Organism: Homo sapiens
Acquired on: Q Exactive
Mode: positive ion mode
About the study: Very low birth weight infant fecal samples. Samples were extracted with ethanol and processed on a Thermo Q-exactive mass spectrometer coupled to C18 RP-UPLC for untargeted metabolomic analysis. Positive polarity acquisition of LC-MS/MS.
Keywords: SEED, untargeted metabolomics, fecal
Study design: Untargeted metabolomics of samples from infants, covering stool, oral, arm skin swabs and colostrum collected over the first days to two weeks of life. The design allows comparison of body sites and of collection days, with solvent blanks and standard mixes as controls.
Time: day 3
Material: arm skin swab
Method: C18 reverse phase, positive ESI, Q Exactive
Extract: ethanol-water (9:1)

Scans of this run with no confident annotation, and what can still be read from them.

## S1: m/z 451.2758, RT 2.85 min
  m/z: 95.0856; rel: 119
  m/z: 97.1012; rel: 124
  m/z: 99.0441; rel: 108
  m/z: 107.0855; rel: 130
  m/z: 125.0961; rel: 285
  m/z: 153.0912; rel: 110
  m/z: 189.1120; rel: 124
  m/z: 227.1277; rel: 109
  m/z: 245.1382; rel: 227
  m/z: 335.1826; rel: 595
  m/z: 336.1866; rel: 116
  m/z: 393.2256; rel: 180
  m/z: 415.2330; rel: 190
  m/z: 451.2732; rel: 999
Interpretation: By mass alone: 107.0855 C8H11+, 97.1012 C7H13+, 95.0856 C7H11+. Tentative formulas, best first: C19H39N4O8+ (91% of fragment height).

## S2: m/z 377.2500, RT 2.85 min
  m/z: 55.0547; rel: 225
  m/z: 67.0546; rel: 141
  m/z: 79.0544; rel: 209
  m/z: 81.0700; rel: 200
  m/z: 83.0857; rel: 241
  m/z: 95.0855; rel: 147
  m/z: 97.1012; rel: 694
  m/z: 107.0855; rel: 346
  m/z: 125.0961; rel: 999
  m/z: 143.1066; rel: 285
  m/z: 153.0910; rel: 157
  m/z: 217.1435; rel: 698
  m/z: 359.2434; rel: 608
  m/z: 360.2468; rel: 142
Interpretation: Tentative composition C19H37O7+.
Peak formulas, by exact mass: 55.0547 = C4H7+; 67.0546 = C5H7+; 79.0544 = C6H7+; 81.0700 = C6H9+; 83.0857 = C6H11+; 95.0855 = C7H11+; 97.1012 = C7H13+; 107.0855 = C8H11+; 143.1066 = C8H15O2+; 153.0910 = C9H13O2+; 217.1435 = C11H21O4+; 359.2434 = C19H35O6+ (loss of H2O)

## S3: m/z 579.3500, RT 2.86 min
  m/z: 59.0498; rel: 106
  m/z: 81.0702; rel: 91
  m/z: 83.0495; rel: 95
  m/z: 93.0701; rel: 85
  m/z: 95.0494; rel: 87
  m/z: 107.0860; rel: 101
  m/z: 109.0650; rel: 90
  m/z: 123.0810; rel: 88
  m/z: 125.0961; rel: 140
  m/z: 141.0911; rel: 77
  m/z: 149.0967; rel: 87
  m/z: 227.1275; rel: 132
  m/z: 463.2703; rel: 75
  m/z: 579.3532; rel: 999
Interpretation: By mass alone: 149.0967 C10H13O+, 109.0650 C7H9O+, 107.0860 C8H11+, 95.0494 C6H7O+, 93.0701 C7H9+, 83.0495 C5H7O+, 81.0702 C6H9+, 59.0498 C3H7O+. Tentative formulas, best first: C32H51O9+ (100% of fragment height).

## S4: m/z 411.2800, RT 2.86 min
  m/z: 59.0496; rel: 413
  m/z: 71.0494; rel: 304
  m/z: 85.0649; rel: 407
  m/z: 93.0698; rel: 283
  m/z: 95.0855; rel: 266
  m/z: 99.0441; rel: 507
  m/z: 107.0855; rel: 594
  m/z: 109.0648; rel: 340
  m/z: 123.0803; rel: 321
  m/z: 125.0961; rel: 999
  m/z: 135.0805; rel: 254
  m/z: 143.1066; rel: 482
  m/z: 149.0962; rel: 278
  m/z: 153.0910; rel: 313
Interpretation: By mass alone: 107.0855 C8H11+, 95.0855 C7H11+, 93.0698 C7H9+, 71.0494 C4H7O+, 59.0496 C3H7O+.

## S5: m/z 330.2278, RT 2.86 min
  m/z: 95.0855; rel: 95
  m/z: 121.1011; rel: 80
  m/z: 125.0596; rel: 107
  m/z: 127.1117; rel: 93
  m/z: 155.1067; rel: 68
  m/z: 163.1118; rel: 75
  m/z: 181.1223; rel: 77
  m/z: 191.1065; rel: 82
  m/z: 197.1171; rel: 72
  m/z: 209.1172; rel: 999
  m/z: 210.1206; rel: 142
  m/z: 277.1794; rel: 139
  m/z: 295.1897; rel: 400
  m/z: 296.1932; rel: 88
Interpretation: Likely formula C17H28O5 ([M+NH4]+, ion C17H32NO5+). Some main peaks are unassigned, so the spectrum may be mixed.

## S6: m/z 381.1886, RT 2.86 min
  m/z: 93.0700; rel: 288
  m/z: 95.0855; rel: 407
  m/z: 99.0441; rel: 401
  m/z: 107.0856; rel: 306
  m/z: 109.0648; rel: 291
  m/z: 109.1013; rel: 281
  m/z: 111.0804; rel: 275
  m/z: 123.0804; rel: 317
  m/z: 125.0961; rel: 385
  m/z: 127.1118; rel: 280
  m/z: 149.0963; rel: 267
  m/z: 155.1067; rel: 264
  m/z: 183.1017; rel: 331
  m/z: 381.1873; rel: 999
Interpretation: Tentative composition C18H30NaO7+. Another ion of the same compound would help confirm this.
Peak formulas, by exact mass: 93.0700 = C7H9+; 95.0855 = C7H11+; 99.0441 = C5H7O2+; 107.0856 = C8H11+; 109.0648 = C7H9O+; 109.1013 = C8H13+; 111.0804 = C7H11O+; 127.1118 = C8H15O+; 149.0963 = C10H13O+; 155.1067 = C9H15O2+; 183.1017 = C10H15O3+; 381.1873 = C18H30NaO7+ (precursor)

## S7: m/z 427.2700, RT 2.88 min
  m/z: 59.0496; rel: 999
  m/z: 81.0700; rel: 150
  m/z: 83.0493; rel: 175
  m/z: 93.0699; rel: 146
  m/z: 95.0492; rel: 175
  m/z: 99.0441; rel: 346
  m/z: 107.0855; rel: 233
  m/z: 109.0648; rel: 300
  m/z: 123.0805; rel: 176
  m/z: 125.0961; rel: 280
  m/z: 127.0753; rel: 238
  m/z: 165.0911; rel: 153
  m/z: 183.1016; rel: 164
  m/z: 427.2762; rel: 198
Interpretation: Tentative composition C23H39O7+. A better scan would help confirm this.
Peak formulas, by exact mass: 59.0496 = C3H7O+; 81.0700 = C6H9+; 83.0493 = C5H7O+; 93.0699 = C7H9+; 95.0492 = C6H7O+; 99.0441 = C5H7O2+; 107.0855 = C8H11+; 109.0648 = C7H9O+; 127.0753 = C7H11O2+; 165.0911 = C10H13O2+; 183.1016 = C10H15O3+

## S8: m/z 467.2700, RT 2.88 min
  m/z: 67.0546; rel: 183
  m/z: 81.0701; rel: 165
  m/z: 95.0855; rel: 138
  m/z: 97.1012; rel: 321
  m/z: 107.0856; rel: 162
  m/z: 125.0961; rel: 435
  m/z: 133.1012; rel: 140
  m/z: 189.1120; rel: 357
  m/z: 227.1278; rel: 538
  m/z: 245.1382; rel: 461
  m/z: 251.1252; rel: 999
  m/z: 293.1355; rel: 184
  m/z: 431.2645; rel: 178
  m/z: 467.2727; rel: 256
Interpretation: By mass alone: 133.1012 C10H13+, 107.0856 C8H11+, 97.1012 C7H13+, 95.0855 C7H11+, 81.0701 C6H9+, 67.0546 C5H7+.

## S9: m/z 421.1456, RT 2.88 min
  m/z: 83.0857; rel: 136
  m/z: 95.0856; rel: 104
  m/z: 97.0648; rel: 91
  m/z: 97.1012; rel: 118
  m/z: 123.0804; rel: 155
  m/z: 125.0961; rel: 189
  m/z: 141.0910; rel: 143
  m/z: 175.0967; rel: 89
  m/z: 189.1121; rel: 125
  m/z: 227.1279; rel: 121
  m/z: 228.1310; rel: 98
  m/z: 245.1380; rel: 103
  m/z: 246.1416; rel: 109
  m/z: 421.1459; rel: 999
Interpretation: Likely formula C19H26O9 ([M+Na]+, ion C19H26NaO9+). Another ion of the same compound would help confirm this.
Peak formulas, by exact mass: 83.0857 = C6H11+; 95.0856 = C7H11+; 97.0648 = C6H9O+; 97.1012 = C7H13+; 141.0910 = C8H13O2+; 175.0967 = C8H15O4+; 189.1121 = C9H17O4+; 227.1279 = C12H19O4+; 245.1380 = C12H21O5+; 421.1459 = C19H26NaO9+ (precursor)

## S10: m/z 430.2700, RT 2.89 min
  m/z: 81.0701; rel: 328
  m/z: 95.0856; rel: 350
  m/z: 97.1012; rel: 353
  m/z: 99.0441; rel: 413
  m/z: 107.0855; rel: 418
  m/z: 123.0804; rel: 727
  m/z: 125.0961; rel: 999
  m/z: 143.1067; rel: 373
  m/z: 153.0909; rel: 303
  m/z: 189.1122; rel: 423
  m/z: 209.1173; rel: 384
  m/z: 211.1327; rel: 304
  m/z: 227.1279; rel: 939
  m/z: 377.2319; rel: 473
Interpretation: By mass alone: 107.0855 C8H11+, 97.1012 C7H13+, 95.0856 C7H11+, 81.0701 C6H9+. Tentative formulas, best first: C24H36N3O4+ (100% of fragment height); C22H41NO5P+ (100% of fragment height).

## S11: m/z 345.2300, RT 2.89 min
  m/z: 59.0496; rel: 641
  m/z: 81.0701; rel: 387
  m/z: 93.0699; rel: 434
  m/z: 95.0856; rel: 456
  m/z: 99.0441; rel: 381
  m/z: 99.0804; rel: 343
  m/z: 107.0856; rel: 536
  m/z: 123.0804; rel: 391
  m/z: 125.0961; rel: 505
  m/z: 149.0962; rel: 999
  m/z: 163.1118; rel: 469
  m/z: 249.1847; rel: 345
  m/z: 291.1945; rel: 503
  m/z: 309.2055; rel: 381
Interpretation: By mass alone: 107.0856 C8H11+, 95.0856 C7H11+, 93.0699 C7H9+, 81.0701 C6H9+, 59.0496 C3H7O+.

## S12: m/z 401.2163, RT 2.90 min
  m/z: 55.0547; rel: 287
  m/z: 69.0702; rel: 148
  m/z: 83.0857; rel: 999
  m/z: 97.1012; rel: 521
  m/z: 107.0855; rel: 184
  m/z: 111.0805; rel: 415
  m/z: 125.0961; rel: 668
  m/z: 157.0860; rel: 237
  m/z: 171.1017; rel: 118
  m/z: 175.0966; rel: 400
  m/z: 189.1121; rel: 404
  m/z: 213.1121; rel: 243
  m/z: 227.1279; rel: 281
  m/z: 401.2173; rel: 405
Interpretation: Tentative composition C20H33O8+.
Peak formulas, by exact mass: 55.0547 = C4H7+; 69.0702 = C5H9+; 83.0857 = C6H11+; 97.1012 = C7H13+; 107.0855 = C8H11+; 111.0805 = C7H11O+; 157.0860 = C8H13O3+; 171.1017 = C9H15O3+; 175.0966 = C8H15O4+; 189.1121 = C9H17O4+; 213.1121 = C11H17O4+; 227.1279 = C12H19O4+; 401.2173 = C20H33O8+ (precursor)

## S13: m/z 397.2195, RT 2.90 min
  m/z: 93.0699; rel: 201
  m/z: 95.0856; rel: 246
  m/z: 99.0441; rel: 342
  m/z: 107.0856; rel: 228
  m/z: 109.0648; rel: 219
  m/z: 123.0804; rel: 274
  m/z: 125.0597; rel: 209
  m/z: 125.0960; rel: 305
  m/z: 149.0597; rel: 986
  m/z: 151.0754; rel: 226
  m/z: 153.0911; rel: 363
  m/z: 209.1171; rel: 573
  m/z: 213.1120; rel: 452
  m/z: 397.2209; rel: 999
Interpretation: Tentative composition C19H34NaO7+. Another ion of the same compound would help confirm this.
Peak formulas, by exact mass: 93.0699 = C7H9+; 95.0856 = C7H11+; 99.0441 = C5H7O2+; 107.0856 = C8H11+; 109.0648 = C7H9O+; 125.0597 = C7H9O2+; 149.0597 = C9H9O2+; 151.0754 = C9H11O2+; 153.0911 = C9H13O2+; 209.1171 = C12H17O3+; 213.1120 = C11H17O4+; 397.2209 = C19H34NaO7+ (precursor)

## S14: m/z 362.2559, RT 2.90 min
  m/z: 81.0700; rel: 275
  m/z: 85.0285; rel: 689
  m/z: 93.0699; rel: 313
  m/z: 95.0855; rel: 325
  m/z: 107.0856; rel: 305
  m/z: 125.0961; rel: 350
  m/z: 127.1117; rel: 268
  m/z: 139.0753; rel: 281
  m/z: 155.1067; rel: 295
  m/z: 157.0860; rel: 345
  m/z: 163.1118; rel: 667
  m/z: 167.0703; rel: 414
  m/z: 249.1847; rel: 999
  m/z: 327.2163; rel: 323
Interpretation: Likely formula C18H32O6 ([M+NH4]+, ion C18H36NO6+).
Peak formulas, by exact mass: 81.0700 = C6H9+; 85.0285 = C4H5O2+; 93.0699 = C7H9+; 95.0855 = C7H11+; 107.0856 = C8H11+; 127.1117 = C8H15O+; 139.0753 = C8H11O2+; 155.1067 = C9H15O2+; 157.0860 = C8H13O3+; 163.1118 = C11H15O+; 167.0703 = C9H11O3+; 249.1847 = C16H25O2+; 327.2163 = C18H31O5+ (loss of H2O + NH3)

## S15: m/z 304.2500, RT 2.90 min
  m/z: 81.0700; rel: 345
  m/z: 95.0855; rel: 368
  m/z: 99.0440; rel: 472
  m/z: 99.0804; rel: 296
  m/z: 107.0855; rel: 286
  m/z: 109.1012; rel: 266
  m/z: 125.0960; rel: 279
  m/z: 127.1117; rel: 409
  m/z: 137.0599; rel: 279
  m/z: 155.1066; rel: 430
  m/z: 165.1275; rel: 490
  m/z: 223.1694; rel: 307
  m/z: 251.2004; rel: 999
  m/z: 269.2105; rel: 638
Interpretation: Likely formula C16H30O4 ([M+NH4]+, ion C16H34NO4+).
Peak formulas, by exact mass: 81.0700 = C6H9+; 95.0855 = C7H11+; 99.0440 = C5H7O2+; 99.0804 = C6H11O+; 107.0855 = C8H11+; 109.1012 = C8H13+; 127.1117 = C8H15O+; 137.0599 = C8H9O2+; 155.1066 = C9H15O2+; 165.1275 = C11H17O+; 223.1694 = C14H23O2+ (loss of C2H11NO2); 251.2004 = C16H27O2+ (loss of 2 H2O + NH3); 269.2105 = C16H29O3+ (loss of H2O + NH3)

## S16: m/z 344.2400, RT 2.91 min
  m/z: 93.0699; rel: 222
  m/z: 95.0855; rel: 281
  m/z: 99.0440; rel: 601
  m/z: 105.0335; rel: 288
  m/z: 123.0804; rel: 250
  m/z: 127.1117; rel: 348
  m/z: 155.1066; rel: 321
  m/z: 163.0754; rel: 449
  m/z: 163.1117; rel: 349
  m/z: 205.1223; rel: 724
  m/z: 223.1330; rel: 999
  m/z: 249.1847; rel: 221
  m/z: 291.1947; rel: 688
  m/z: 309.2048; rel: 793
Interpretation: By mass alone: 95.0855 C7H11+, 93.0699 C7H9+.

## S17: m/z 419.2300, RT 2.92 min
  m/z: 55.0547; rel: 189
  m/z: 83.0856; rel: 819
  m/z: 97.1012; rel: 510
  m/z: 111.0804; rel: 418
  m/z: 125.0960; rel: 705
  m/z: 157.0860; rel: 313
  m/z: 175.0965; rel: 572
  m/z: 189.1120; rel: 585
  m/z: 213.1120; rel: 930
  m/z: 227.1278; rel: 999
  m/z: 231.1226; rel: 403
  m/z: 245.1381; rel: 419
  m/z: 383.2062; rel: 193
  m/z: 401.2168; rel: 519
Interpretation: Tentative composition C20H35O9+.
Peak formulas, by exact mass: 55.0547 = C4H7+; 83.0856 = C6H11+; 97.1012 = C7H13+; 111.0804 = C7H11O+; 157.0860 = C8H13O3+; 175.0965 = C8H15O4+; 189.1120 = C9H17O4+; 213.1120 = C11H17O4+; 227.1278 = C12H19O4+; 231.1226 = C11H19O5+; 245.1381 = C12H21O5+; 383.2062 = C20H31O7+ (loss of 2 H2O); 401.2168 = C20H33O8+ (loss of H2O)

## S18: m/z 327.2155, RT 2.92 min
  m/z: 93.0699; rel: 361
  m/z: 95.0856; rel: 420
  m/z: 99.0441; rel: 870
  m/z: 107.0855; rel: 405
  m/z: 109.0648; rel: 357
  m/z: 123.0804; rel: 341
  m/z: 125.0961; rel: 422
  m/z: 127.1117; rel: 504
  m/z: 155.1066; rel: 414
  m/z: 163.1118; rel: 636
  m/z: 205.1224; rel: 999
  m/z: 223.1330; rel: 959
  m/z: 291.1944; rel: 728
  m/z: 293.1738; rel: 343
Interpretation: Composition C18H31O5+; not identified further.
Peak formulas, by exact mass: 93.0699 = C7H9+; 95.0856 = C7H11+; 99.0441 = C5H7O2+; 107.0855 = C8H11+; 109.0648 = C7H9O+; 127.1117 = C8H15O+; 155.1066 = C9H15O2+; 163.1118 = C11H15O+; 223.1330 = C13H19O3+; 291.1944 = C18H27O3+ (loss of 2 H2O); 293.1738 = C17H25O4+ (loss of CH6O)

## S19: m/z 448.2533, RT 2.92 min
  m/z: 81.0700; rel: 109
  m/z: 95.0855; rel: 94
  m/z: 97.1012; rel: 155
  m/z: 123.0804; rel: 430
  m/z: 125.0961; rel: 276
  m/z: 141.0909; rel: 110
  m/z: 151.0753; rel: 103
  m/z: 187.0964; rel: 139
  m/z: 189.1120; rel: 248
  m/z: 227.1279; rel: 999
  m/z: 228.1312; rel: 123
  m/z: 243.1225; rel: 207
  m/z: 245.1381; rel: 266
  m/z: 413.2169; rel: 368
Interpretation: Tentative composition C21H38NO9+.
Peak formulas, by exact mass: 81.0700 = C6H9+; 95.0855 = C7H11+; 97.1012 = C7H13+; 141.0909 = C8H13O2+; 151.0753 = C9H11O2+; 187.0964 = C9H15O4+; 189.1120 = C9H17O4+; 227.1279 = C12H19O4+; 243.1225 = C12H19O5+; 245.1381 = C12H21O5+; 413.2169 = C21H33O8+ (loss of H2O + NH3)

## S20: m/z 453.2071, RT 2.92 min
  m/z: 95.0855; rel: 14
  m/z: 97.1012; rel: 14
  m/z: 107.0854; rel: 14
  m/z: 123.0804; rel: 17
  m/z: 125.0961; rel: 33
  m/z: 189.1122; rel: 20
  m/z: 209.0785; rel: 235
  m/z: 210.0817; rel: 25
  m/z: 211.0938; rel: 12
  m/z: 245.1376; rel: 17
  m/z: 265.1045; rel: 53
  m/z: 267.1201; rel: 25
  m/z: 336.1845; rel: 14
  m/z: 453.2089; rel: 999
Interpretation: Likely formula C21H34O9 ([M+Na]+, ion C21H34NaO9+).
Peak formulas, by exact mass: 95.0855 = C7H11+; 97.1012 = C7H13+; 107.0854 = C8H11+; 189.1122 = C9H17O4+; 209.0785 = C9H14NaO4+; 211.0938 = C9H16NaO4+; 245.1376 = C12H21O5+; 265.1045 = C12H18NaO5+; 267.1201 = C12H20NaO5+; 453.2089 = C21H34NaO9+ (precursor)

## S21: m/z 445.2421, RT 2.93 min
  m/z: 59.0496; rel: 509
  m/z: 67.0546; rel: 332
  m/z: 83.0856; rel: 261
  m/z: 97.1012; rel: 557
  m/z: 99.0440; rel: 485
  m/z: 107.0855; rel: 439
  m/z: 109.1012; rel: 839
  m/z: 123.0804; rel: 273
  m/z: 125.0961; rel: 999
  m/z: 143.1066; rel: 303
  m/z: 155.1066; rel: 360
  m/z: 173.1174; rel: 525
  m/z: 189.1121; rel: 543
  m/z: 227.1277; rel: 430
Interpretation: Tentative composition C22H37O9+.
Peak formulas, by exact mass: 59.0496 = C3H7O+; 67.0546 = C5H7+; 83.0856 = C6H11+; 97.1012 = C7H13+; 99.0440 = C5H7O2+; 107.0855 = C8H11+; 109.1012 = C8H13+; 143.1066 = C8H15O2+; 155.1066 = C9H15O2+; 173.1174 = C9H17O3+; 189.1121 = C9H17O4+; 227.1277 = C12H19O4+

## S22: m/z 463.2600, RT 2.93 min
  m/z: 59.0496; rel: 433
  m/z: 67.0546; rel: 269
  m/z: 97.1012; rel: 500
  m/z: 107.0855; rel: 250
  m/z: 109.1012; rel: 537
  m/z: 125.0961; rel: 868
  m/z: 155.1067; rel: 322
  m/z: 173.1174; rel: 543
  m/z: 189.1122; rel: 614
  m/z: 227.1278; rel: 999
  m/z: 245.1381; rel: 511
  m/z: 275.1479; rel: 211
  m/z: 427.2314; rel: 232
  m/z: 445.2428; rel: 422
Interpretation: By mass alone: 109.1012 C8H13+, 107.0855 C8H11+, 97.1012 C7H13+, 67.0546 C5H7+, 59.0496 C3H7O+.

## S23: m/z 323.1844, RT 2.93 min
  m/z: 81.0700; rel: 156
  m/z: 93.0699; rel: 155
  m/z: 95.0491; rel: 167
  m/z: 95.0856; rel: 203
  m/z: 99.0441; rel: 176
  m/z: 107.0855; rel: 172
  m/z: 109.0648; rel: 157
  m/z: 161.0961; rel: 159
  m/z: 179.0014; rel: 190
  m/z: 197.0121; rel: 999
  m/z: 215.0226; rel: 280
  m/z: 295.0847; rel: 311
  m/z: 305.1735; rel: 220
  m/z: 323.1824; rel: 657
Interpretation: Losses from the precursor: H2O to 305.1735. By mass alone: 107.0855 C8H11+, 95.0856 C7H11+, 93.0699 C7H9+, 81.0700 C6H9+.

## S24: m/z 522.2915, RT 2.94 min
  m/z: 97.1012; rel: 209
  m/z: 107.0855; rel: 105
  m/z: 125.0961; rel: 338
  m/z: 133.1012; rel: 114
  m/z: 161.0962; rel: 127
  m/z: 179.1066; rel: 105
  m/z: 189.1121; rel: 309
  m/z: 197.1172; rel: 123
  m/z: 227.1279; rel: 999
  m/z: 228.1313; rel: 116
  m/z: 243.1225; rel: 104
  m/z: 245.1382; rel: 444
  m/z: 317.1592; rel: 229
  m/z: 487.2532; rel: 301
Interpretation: Tentative composition C24H44NO11+.
Peak formulas, by exact mass: 97.1012 = C7H13+; 107.0855 = C8H11+; 133.1012 = C10H13+; 161.0962 = C11H13O+; 179.1066 = C11H15O2+; 189.1121 = C9H17O4+; 197.1172 = C11H17O3+; 227.1279 = C12H19O4+; 243.1225 = C12H19O5+; 245.1382 = C12H21O5+; 317.1592 = C15H25O7+; 487.2532 = C24H39O10+ (loss of H2O + NH3)

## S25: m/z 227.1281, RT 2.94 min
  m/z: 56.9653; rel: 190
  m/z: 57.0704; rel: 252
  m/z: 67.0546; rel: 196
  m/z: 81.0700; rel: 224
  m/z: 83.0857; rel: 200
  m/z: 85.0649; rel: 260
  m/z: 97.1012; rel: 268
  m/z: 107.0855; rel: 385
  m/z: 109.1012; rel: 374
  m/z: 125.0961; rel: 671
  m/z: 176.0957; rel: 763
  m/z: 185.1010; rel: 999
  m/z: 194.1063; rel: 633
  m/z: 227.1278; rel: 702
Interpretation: Composition C12H19O4+; not identified further. A better scan would help confirm this.
Peak formulas, by exact mass: 57.0704 = C4H9+; 67.0546 = C5H7+; 81.0700 = C6H9+; 83.0857 = C6H11+; 85.0649 = C5H9O+; 97.1012 = C7H13+; 107.0855 = C8H11+; 109.1012 = C8H13+; 227.1278 = C12H19O4+ (precursor)

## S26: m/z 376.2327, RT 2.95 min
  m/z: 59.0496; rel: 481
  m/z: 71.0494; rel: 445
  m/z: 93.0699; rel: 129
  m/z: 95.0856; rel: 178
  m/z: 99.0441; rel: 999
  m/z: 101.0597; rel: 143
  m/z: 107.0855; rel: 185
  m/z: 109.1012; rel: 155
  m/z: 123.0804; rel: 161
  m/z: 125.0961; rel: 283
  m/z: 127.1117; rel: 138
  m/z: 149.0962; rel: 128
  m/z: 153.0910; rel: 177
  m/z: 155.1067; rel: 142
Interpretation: Likely formula C18H30O7 ([M+NH4]+, ion C18H34NO7+). A better scan would help confirm this.
Peak formulas, by exact mass: 59.0496 = C3H7O+; 71.0494 = C4H7O+; 93.0699 = C7H9+; 95.0856 = C7H11+; 99.0441 = C5H7O2+; 101.0597 = C5H9O2+; 107.0855 = C8H11+; 109.1012 = C8H13+; 127.1117 = C8H15O+; 149.0962 = C10H13O+; 153.0910 = C9H13O2+; 155.1067 = C9H15O2+

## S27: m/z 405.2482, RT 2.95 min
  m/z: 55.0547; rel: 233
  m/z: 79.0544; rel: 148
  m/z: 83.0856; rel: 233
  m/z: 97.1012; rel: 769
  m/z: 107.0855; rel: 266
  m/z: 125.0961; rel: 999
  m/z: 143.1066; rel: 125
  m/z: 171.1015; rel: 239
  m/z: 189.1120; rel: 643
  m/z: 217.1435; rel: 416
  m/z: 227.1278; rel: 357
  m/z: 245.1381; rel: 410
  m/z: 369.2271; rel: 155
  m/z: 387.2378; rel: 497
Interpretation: Tentative composition C20H37O8+.
Peak formulas, by exact mass: 55.0547 = C4H7+; 79.0544 = C6H7+; 83.0856 = C6H11+; 97.1012 = C7H13+; 107.0855 = C8H11+; 143.1066 = C8H15O2+; 171.1015 = C9H15O3+; 189.1120 = C9H17O4+; 217.1435 = C11H21O4+; 227.1278 = C12H19O4+; 245.1381 = C12H21O5+; 369.2271 = C20H33O6+ (loss of 2 H2O); 387.2378 = C20H35O7+ (loss of H2O)

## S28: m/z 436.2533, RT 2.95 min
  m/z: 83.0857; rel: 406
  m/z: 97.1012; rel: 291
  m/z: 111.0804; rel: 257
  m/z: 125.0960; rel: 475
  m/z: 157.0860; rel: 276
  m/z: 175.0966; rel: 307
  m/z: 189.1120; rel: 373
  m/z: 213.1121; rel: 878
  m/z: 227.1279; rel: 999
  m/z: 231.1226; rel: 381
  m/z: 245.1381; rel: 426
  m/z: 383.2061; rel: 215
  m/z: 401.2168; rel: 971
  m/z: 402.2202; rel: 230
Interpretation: Tentative composition C20H38NO9+.
Peak formulas, by exact mass: 83.0857 = C6H11+; 97.1012 = C7H13+; 111.0804 = C7H11O+; 157.0860 = C8H13O3+; 175.0966 = C8H15O4+; 189.1120 = C9H17O4+; 213.1121 = C11H17O4+; 227.1279 = C12H19O4+; 231.1226 = C11H19O5+; 245.1381 = C12H21O5+; 383.2061 = C20H31O7+ (loss of 2 H2O + NH3); 401.2168 = C20H33O8+ (loss of H2O + NH3)

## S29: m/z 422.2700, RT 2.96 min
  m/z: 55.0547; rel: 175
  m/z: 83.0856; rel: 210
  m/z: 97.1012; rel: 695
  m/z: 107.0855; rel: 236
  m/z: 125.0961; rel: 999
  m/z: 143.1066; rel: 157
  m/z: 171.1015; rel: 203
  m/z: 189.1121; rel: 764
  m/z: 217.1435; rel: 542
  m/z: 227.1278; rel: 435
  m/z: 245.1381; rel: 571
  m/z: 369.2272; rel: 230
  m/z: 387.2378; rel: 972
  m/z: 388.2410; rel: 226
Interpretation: By mass alone: 107.0855 C8H11+, 97.1012 C7H13+, 83.0856 C6H11+, 55.0547 C4H7+.
